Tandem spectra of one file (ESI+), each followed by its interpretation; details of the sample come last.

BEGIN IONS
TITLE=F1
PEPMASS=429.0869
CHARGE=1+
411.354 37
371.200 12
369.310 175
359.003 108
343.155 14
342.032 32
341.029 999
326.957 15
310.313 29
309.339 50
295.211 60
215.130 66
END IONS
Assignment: Reads as siloxane background ion. A better scan would help confirm this. tR 9.4 min.

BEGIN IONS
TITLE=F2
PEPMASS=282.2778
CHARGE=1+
282.279 999 precursor
265.252 309 C18H33O+
247.242 322 C18H31+
212.201 34 C13H26NO+
198.185 37 C12H24NO+
191.179 37
184.169 37 C11H22NO+
177.164 42
170.154 36 C10H20NO+
163.148 66
156.138 45 C9H18NO+
153.127 34 C10H17O+
149.132 91 C11H17+
142.122 63 C8H16NO+
139.111 47 C9H15O+
135.117 100 C10H15+
128.107 76 C7H14NO+
125.096 43 C8H13O+
123.117 43 C9H15+
121.101 65 C9H13+
114.091 94 C6H12NO+
111.117 85 C8H15+
111.080 44 C7H11O+
109.101 62 C8H13+
100.075 49 C5H10NO+
97.101 116 C7H13+
97.064 36 C6H9O+
95.085 67 C7H11+
END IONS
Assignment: Tentatively the lipid FA 18:1 amide (C18H35NO, [M+H]+). tR 9.4 min.

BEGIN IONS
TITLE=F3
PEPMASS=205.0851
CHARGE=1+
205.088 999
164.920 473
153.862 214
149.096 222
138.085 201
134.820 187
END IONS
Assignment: Tentative composition C12H13O3+. A better scan would help confirm this. tR 9.7 min.

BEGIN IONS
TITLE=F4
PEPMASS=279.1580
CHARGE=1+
275.185 19
268.840 16
261.219 41
243.210 20
227.006 15
223.184 16
223.172 14
220.971 32
209.153 30
196.925 22
195.138 34
173.132 27
159.119 18
158.874 17
149.023 999 C8H5O3+
137.132 53 C10H17+
135.116 21
130.824 19
123.116 71 C9H15+
121.101 22
109.100 50 C8H13+
95.111 13
95.085 108 C7H11+
93.069 19
END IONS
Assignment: Ion C16H23O4+, likely [M+H]+ of C16H22O4; structure open. Class: Benzene and substituted derivatives. tR 9.7 min.
Ranked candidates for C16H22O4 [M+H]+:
- 0.30 Dibutyl phthalate, CCCCOC(=O)c1ccccc1C(=O)OCCCC
- 0.10 Diisobutyl phthalate, CC(C)COC(=O)c1ccccc1C(=O)OCC(C)C
- 0.04 MEHP, CCCCC(CC)COC(=O)c1ccccc1C(=O)O
- 0.56 something else

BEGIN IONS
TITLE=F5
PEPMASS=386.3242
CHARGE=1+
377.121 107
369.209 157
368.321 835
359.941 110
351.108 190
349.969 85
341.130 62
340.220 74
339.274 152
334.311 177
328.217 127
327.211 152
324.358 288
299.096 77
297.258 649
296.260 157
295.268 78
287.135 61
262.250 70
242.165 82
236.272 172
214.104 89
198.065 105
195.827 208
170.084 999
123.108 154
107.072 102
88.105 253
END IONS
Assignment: Tentative composition C22H44NO4+. tR 9.7 min.

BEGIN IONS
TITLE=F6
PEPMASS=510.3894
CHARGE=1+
510.387 539 precursor
356.279 28
184.073 215 C5H15NO4P+
154.159 37
124.999 38
123.117 10
104.107 999 C5H14NO+
END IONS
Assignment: Probably LPC O-18:0, C26H56NO6P, as [M+H]+. tR 9.9 min.

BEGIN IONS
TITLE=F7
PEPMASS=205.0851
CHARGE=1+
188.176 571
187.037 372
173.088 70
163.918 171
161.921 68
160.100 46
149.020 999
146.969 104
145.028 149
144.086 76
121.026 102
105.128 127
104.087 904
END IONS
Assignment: Tentative composition C12H13O3+. A better scan would help confirm this. Much of the strong signal is not assigned to this ion. tR 10.1 min.

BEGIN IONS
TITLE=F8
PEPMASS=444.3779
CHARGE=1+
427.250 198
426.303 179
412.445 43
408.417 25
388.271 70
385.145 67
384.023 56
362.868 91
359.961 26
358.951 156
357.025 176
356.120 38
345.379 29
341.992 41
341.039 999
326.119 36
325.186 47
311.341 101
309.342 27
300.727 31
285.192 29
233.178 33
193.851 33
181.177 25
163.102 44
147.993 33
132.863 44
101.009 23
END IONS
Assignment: Reads as siloxane background ion. A better scan would help confirm this. tR 10.1 min.

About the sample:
Source: Homo sapiens
Acquired on: LTQ Velos ETD
Sample: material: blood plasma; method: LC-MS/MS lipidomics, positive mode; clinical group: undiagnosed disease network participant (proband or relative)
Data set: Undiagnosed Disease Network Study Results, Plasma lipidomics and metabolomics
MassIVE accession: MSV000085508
